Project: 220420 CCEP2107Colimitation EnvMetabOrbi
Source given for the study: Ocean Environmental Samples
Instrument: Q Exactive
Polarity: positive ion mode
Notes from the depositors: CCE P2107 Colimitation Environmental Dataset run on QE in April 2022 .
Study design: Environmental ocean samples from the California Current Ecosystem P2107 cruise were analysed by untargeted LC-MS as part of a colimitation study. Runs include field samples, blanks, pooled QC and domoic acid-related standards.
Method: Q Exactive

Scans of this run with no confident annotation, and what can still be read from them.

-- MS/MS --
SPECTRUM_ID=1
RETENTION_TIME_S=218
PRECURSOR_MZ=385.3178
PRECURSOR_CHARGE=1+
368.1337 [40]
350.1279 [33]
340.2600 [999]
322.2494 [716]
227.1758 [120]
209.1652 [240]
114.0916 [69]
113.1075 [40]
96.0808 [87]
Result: Neutral losses: C2H7N to 340.2600. By mass alone: 114.0916 C6H12NO+, 96.0808 C6H10N+. Ranked ion formulas (unconfirmed): C20H41N4O3+, score 0.39. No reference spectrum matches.

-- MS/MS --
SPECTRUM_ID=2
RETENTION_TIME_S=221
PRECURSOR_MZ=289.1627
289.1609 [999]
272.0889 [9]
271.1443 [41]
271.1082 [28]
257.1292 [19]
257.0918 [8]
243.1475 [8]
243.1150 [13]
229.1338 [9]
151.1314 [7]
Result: Composition C12H26NaO6+; not identified further. Another ion of the same compound would help confirm this.

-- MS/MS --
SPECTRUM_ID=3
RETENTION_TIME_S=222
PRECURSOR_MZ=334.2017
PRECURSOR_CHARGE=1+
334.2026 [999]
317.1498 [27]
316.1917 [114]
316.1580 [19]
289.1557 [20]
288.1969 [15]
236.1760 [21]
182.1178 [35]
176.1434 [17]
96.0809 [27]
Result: Likely formula C19H27NO4 ([M+H]+, ion C19H28NO4+). Estimated probability 0.88.
Possible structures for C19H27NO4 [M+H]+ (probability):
Drotebanol, COc1ccc2c(c1OC)C13CCN(C)C(C2)C1(O)CCC(O)C3: 0.46
Methiosetin, CC(O)C1C(=O)C(=C(O)C2C(C)C=CC3CCCCC32)C(=O)N1C: 0.03
not listed: 0.51
Fragment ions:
m/z 96.0809 C6H10N+
m/z 176.1434 C12H18N+ loss of C7H10O4
m/z 182.1178 C10H16NO2+ loss of C9H12O2
m/z 288.1969 C18H26NO2+ loss of CH2O2
m/z 316.1917 C19H26NO3+ loss of H2O
m/z 334.2026 C19H28NO4+ precursor

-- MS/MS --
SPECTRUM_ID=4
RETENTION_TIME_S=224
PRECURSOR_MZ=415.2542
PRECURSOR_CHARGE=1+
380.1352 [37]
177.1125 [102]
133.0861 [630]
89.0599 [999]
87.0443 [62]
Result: Likely Nonaethylene glycol, OCCOCCOCCOCCOCCOCCOCCOCCOCCO (C18H38O10, [M+H]+). Class: Organooxygen compounds. Estimated probability 0.90.
Possible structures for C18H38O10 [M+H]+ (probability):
Nonaethylene glycol, OCCOCCOCCOCCOCCOCCOCCOCCOCCO: 0.90
not listed: 0.10
Fragment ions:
m/z 87.0443 C4H7O2+
m/z 89.0599 C4H9O2+ from *CCOCCO
m/z 133.0861 C6H13O3+ from *CCOCCOCCO
m/z 177.1125 C8H17O4+ from *CCOCCOCCOCCO

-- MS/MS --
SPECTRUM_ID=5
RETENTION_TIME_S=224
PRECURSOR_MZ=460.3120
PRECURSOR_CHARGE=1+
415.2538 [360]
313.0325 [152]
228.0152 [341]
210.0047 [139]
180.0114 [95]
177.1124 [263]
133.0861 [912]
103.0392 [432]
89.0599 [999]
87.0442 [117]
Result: Tentatively PEG-10EO, CCOCCOCCOCCOCCOCCOCCOCCOCCOCCO (C20H42O10, [M+NH4]+). Class: Organooxygen compounds. Estimated probability 0.50.
Possible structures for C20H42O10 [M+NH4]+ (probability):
PEG-10EO, CCOCCOCCOCCOCCOCCOCCOCCOCCOCCO: 0.50
not listed: 0.50
Fragment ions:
m/z 87.0442 C4H7O2+
m/z 89.0599 C4H9O2+
m/z 103.0392 C4H7O3+
m/z 133.0861 C6H13O3+
m/z 177.1124 C8H17O4+
m/z 415.2538 C18H39O10+ loss of C2H7N

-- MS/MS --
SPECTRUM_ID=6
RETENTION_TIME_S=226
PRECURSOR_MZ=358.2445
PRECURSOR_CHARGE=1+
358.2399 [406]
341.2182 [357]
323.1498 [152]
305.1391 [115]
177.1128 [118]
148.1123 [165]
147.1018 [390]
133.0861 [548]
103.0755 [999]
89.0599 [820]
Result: Tentatively COCCOCCOCCOCCOCCOCCOCCO or a related isomer (C15H32O8, [M+NH4]+). Class: Organooxygen compounds. Estimated probability 0.51.
Possible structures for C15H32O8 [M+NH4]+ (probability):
COCCOCCOCCOCCOCCOCCOCCO: 0.40
not listed: 0.60
Fragment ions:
m/z 89.0599 C4H9O2+
m/z 103.0755 C5H11O2+
m/z 133.0861 C6H13O3+
m/z 147.1018 C7H15O3+
m/z 177.1128 C8H17O4+ loss of C7H19NO4
m/z 341.2182 C15H33O8+ loss of NH3
m/z 358.2399 C15H36NO8+ precursor

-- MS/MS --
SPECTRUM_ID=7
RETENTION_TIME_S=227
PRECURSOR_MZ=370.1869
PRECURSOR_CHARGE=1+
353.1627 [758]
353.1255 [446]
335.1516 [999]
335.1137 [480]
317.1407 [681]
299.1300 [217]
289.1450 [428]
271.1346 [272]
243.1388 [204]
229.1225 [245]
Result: Composition C18H28NO7+; not identified further. A better scan would help confirm this.

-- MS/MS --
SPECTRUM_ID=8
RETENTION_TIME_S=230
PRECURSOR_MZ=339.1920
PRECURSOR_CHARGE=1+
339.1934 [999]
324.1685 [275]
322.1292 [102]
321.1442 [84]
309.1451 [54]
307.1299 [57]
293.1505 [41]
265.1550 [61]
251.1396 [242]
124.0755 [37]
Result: Tentative composition C17H27N2O5+. A better scan would help confirm this. Estimated probability 0.77.
Fragment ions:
m/z 124.0755 C7H10NO+
m/z 251.1396 C13H19N2O3+ loss of C4H8O2
m/z 265.1550 C14H21N2O3+ loss of C3H6O2
m/z 293.1505 C15H21N2O4+ loss of C2H6O
m/z 309.1451 C15H21N2O5+ loss of C2H6
m/z 324.1685 C16H24N2O5+•
m/z 339.1934 C17H27N2O5+ precursor

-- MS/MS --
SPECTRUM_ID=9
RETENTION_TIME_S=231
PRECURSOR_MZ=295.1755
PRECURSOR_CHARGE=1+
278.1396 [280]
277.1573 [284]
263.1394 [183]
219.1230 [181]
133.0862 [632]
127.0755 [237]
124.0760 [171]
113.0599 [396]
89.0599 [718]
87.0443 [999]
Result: By mass alone: 133.0862 C6H13O3+, 124.0760 C7H10NO+, 89.0599 C4H9O2+, 87.0443 C4H7O2+. Ranked ion formulas (unconfirmed): C13H27O7+, score 0.43. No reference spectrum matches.

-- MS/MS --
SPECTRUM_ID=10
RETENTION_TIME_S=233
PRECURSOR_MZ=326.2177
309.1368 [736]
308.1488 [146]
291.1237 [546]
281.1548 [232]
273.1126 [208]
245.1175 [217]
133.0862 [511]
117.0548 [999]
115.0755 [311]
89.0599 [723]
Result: Tentative composition C14H32NO7+. A better scan would help confirm this.

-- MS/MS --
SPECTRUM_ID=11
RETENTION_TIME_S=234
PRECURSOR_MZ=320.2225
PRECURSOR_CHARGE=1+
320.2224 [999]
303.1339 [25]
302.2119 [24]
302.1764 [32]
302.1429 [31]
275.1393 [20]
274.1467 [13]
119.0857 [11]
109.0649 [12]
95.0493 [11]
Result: Tentative composition C19H30NO3+. Estimated probability 0.69.
Possible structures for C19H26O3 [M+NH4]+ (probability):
4-Androsten-11beta-ol-3,17-dione, CC12CC(O)C3C(CCC4=CC(=O)CCC43C)C1CCC2=O: 0.17
not listed: 0.83
Fragment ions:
m/z 95.0493 C6H7O+
m/z 109.0649 C7H9O+
m/z 119.0857 C9H11+
m/z 302.2119 C19H28NO2+ loss of H2O
m/z 320.2224 C19H30NO3+ precursor

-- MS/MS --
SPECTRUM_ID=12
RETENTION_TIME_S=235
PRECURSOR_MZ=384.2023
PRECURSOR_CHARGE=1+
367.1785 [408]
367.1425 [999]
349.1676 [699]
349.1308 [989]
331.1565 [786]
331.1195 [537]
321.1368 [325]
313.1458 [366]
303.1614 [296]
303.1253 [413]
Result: No formula scored well. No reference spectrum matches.

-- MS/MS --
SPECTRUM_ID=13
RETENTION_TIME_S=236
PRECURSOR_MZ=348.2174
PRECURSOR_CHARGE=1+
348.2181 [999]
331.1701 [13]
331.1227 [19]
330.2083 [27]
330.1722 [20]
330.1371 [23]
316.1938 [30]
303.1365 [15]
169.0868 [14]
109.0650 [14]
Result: Tentative composition C20H30NO4+. Estimated probability 0.81.
Fragment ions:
m/z 109.0650 C7H9O+
m/z 169.0868 C9H13O3+ loss of C11H17NO
m/z 348.2181 C20H30NO4+ precursor

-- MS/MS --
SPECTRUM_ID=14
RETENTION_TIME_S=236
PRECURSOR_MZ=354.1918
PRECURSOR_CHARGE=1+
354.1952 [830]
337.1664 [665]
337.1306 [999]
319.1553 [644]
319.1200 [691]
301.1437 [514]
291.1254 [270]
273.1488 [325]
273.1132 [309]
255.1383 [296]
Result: Neutral losses: NH3 to 337.1664, H2O + NH3 to 319.1553. No formula scored well. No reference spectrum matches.

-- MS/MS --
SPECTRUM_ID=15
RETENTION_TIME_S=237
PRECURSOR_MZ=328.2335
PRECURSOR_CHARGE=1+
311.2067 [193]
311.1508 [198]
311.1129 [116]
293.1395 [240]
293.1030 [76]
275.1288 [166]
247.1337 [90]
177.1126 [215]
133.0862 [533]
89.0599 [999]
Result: Likely formula C14H30O7 ([M+NH4]+, ion C14H34NO7+). Class: Organooxygen compounds. A better scan would help confirm this. Estimated probability 0.91.
Possible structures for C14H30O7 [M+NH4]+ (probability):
OCCCOCCOCCOCCOCCOCCCO: 0.09
OCCCOCCCOCCOCCOCCOCCO (in silico): 0.05
CC(O)COC(C)COCCOCCOCCOCCO (in silico): 0.04
not listed: 0.82
Fragment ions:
m/z 89.0599 C4H9O2+
m/z 133.0862 C6H13O3+ loss of C8H21NO4
m/z 177.1126 C8H17O4+ loss of C6H17NO3
m/z 311.2067 C14H31O7+ loss of NH3

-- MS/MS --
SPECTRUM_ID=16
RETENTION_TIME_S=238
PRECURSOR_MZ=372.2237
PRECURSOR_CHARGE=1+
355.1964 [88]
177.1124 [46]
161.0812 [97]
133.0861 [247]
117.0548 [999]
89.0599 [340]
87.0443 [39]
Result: Likely COC(=O)COCCOCCOCCOCCOCCOCCO (C15H30O9, [M+NH4]+). Class: Carboxylic acids and derivatives. Estimated probability 0.73.
Possible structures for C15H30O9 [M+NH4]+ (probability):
COC(=O)COCCOCCOCCOCCOCCOCCO: 0.73
O=C(O)CCOCCOCCOCCOCCOCCOCCO: 0.05
not listed: 0.22
Fragment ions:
m/z 89.0599 C4H9O2+ from *CCOCCO
m/z 117.0548 C5H9O3+
m/z 133.0861 C6H13O3+ from *CCOCCOCCO
m/z 161.0812 C7H13O4+
m/z 177.1124 C8H17O4+ from *CCOCCOCCOCCO
m/z 355.1964 C15H31O9+ loss of NH3

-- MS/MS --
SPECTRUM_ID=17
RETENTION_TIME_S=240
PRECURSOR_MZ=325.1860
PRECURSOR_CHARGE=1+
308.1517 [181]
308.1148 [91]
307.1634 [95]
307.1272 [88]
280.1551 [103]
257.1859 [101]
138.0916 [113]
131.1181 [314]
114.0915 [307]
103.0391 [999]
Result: Composition C14H29O8+; not identified further. A better scan would help confirm this.

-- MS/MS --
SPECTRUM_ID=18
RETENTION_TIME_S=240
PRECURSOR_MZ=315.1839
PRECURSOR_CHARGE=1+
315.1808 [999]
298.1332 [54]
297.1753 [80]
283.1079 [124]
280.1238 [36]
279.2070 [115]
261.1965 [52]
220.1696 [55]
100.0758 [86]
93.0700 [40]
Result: Neutral losses: HCl to 279.2070. By mass alone: 100.0758 C5H10NO+, 93.0700 C7H9+. No formula scored well. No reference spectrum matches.

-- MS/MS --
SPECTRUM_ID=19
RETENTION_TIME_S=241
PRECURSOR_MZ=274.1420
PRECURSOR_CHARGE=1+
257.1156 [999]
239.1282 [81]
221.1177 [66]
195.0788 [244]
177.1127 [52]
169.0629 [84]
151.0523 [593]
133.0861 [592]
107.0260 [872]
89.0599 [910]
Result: Likely 2-[2-[2-[2-(2-chloroethoxy)ethoxy]ethoxy]ethoxy]ethanol, OCCOCCOCCOCCOCCCl (C10H21ClO5, [M+NH4]+). Class: Organooxygen compounds. Estimated probability 0.72.
Possible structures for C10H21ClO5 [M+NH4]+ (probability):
2-[2-[2-[2-(2-chloroethoxy)ethoxy]ethoxy]ethoxy]ethanol, OCCOCCOCCOCCOCCCl: 0.72
not listed: 0.28
Fragment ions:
m/z 89.0599 C4H9O2+ from *CCOCCO
m/z 107.0260 C4H8ClO+ from *CCOCCCl
m/z 133.0861 C6H13O3+ from *CCOCCOCCO
m/z 169.0629 C6H14ClO3+ from *OCCOCCOCCCl
m/z 177.1127 C8H17O4+ from *CCOCCOCCOCCO
m/z 195.0788 C8H16ClO3+ from *CCOCCOCCOCCCl
m/z 257.1156 C10H22ClO5+ loss of NH3

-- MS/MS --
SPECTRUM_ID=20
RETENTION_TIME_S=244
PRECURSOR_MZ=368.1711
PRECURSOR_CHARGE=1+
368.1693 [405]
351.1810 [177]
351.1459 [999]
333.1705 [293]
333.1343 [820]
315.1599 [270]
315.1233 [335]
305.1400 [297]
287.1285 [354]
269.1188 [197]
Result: Likely formula C18H22O7 ([M+NH4]+, ion C18H26NO7+).

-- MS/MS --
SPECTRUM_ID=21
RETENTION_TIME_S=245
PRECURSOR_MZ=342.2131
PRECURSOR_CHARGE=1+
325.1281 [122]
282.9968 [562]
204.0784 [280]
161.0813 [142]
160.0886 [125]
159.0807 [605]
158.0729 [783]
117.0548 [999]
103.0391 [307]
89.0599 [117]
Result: Tentative composition C14H32NO8+. Estimated probability 0.56.
Fragment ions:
m/z 89.0599 C4H9O2+
m/z 103.0391 C4H7O3+
m/z 117.0548 C5H9O3+
m/z 158.0729 C11H10O+•
m/z 159.0807 C11H11O+ loss of C3H21NO7
m/z 160.0886 C11H12O+•
m/z 161.0813 C7H13O4+ loss of C7H19NO4

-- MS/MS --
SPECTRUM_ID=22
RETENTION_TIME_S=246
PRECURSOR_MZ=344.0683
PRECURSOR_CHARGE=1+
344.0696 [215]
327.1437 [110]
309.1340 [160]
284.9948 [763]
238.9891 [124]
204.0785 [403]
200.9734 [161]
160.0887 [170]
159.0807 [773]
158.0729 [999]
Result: Likely calcium adduct ion: CaC9H22NO8S+. Estimated probability 0.66.

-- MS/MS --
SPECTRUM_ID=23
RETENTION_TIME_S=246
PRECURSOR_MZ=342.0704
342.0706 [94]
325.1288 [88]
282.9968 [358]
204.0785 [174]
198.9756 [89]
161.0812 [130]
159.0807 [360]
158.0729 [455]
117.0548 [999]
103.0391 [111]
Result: Tentative composition C15H21BrNO3+. Estimated probability 0.58.
Fragment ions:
m/z 103.0391 C4H7O3+
m/z 117.0548 C5H9O3+
m/z 158.0729 C11H10O+•
m/z 159.0807 C11H11O+ loss of C4H10BrNO2
m/z 198.9756 C8H8BrO+ loss of C7H13NO2
m/z 204.0785 C12H12O3+•
m/z 282.9968 C12H12BrO3+ loss of C3H9N
m/z 342.0706 C15H21BrNO3+ precursor

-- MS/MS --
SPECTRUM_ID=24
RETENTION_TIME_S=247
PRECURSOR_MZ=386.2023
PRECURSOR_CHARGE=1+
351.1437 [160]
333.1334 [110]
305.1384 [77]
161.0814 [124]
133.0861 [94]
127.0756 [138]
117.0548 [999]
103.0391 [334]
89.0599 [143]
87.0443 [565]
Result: Tentatively COC(=O)COCCOCCOCCOCCOCCOCC(=O)O or a related isomer (C15H28O10, [M+NH4]+). Estimated probability 0.51.
Possible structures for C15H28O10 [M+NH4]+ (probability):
COC(=O)COCCOCCOCCOCCOCCOCC(=O)O: 0.25
not listed: 0.75
Fragment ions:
m/z 87.0443 C4H7O2+
m/z 89.0599 C4H9O2+
m/z 103.0391 C4H7O3+
m/z 117.0548 C5H9O3+
m/z 127.0756 C7H11O2+
m/z 133.0861 C6H13O3+
m/z 161.0814 C7H13O4+

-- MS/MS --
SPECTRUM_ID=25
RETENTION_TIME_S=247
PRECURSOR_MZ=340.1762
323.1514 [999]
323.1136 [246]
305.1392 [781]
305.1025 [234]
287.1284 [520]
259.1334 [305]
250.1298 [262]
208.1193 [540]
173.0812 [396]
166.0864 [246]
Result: Composition C17H26NO6+; not identified further. Estimated probability 1.00.
Fragment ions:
m/z 166.0864 C9H12NO2+ loss of C8H14O4
m/z 173.0812 C8H13O4+ loss of C9H13NO2
m/z 250.1298 C10H20NO6+ loss of C7H6
m/z 259.1334 C16H19O3+ loss of CH7NO3
m/z 287.1284 C17H19O4+ loss of 2 H2O + NH3
m/z 305.1392 C17H21O5+ loss of H2O + NH3

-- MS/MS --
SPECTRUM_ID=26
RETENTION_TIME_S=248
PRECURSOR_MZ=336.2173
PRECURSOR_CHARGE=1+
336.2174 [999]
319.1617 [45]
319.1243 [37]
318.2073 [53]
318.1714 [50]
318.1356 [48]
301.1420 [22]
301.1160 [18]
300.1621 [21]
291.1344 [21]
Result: Tentative composition C19H30NO4+.

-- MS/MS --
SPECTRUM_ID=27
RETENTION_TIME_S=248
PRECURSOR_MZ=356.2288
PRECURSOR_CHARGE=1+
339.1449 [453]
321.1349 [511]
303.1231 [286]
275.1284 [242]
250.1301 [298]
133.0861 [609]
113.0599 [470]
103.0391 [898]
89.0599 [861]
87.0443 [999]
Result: By mass alone: 133.0861 C6H13O3+, 113.0599 C6H9O2+, 103.0391 C4H7O3+, 89.0599 C4H9O2+, 87.0443 C4H7O2+. Ranked ion formulas (unconfirmed): C15H34NO8+, score 0.14. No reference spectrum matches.

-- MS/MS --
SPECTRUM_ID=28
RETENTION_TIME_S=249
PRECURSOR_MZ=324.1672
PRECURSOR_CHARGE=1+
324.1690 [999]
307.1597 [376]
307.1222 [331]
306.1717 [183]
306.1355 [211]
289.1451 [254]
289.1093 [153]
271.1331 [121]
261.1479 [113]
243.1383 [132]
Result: No formula scored well. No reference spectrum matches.

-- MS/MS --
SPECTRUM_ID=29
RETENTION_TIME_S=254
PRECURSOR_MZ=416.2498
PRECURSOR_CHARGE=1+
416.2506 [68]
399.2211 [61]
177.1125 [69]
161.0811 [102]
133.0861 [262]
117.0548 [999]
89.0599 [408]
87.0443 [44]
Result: Tentatively COC(=O)COCCOCCOCCOCCOCCOCCOCCO or a related isomer (C17H34O10, [M+NH4]+). Class: Carboxylic acids and derivatives. Estimated probability 0.52.
Possible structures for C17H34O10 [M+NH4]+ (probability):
COC(=O)COCCOCCOCCOCCOCCOCCOCCO: 0.38
not listed: 0.62
Fragment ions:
m/z 87.0443 C4H7O2+
m/z 89.0599 C4H9O2+
m/z 117.0548 C5H9O3+
m/z 133.0861 C6H13O3+
m/z 161.0811 C7H13O4+
m/z 177.1125 C8H17O4+
m/z 416.2506 C17H38NO10+ precursor

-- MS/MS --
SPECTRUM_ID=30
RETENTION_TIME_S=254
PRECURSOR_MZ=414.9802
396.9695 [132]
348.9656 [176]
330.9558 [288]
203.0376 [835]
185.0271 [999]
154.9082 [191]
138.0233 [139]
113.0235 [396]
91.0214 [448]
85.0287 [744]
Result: Neutral losses: H2O to 396.9695. By mass alone: 113.0235 C5H5O3+, 85.0287 C4H5O2+. No formula scored well. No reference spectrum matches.

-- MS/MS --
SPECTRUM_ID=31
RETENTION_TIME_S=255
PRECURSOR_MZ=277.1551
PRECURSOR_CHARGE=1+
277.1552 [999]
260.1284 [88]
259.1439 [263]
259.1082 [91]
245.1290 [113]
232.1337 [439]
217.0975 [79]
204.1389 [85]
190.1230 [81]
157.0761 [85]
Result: Likely formula C15H20N2O3 ([M+H]+, ion C15H21N2O3+). A better scan would help confirm this. Estimated probability 0.82.
Fragment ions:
m/z 157.0761 C10H9N2+ loss of C5H12O3
m/z 190.1230 C12H16NO+ loss of C3H5NO2
m/z 204.1389 C13H18NO+ loss of C2H3NO2
m/z 217.0975 C12H13N2O2+ loss of C3H8O
m/z 232.1337 C14H18NO2+ loss of CH3NO
m/z 245.1290 C14H17N2O2+ loss of CH4O
m/z 259.1439 C15H19N2O2+ loss of H2O
m/z 260.1284 C15H18NO3+ loss of NH3
m/z 277.1552 C15H21N2O3+ precursor

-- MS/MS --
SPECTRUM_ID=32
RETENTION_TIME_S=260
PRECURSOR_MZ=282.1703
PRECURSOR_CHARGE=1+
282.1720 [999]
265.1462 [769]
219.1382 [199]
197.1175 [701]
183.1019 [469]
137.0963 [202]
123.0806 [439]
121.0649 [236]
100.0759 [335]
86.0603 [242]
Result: Composition C15H24NO4+; not identified further. Estimated probability 1.00.
Fragment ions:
m/z 86.0603 C4H8NO+ loss of C11H16O3
m/z 100.0759 C5H10NO+ loss of C10H14O3
m/z 121.0649 C8H9O+ loss of C7H15NO3
m/z 123.0806 C8H11O+ loss of C7H13NO3
m/z 137.0963 C9H13O+ loss of C6H11NO3
m/z 183.1019 C10H15O3+ loss of C5H9NO
m/z 197.1175 C11H17O3+ loss of C4H7NO
m/z 219.1382 C14H19O2+ loss of CH5NO2
m/z 282.1720 C15H24NO4+ precursor

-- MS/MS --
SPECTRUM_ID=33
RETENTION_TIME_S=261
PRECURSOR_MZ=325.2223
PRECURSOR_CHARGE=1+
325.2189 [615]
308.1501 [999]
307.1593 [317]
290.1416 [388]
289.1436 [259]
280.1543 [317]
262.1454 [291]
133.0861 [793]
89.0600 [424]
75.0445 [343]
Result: By mass alone: 133.0861 C6H13O3+, 89.0600 C4H9O2+, 75.0445 C3H7O2+. No formula scored well. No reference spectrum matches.

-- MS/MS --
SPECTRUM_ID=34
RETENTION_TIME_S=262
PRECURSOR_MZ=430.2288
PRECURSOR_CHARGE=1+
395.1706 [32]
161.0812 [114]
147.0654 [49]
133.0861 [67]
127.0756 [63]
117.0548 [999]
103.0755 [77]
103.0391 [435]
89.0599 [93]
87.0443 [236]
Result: Likely COC(=O)COCCOCCOCCOCCOCCOCCOCC(=O)O (C17H32O11, [M+NH4]+). Class: Carboxylic acids and derivatives. Estimated probability 0.73.
Possible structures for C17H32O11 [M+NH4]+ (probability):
COC(=O)COCCOCCOCCOCCOCCOCCOCC(=O)O: 0.73
not listed: 0.27
Fragment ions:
m/z 87.0443 C4H7O2+
m/z 89.0599 C4H9O2+
m/z 103.0391 C4H7O3+
m/z 103.0755 C5H11O2+
m/z 117.0548 C5H9O3+ from *CCOCC(=O)OC
m/z 127.0756 C7H11O2+
m/z 133.0861 C6H13O3+
m/z 147.0654 C6H11O4+
m/z 161.0812 C7H13O4+ from *CCOCCOCC(=O)OC
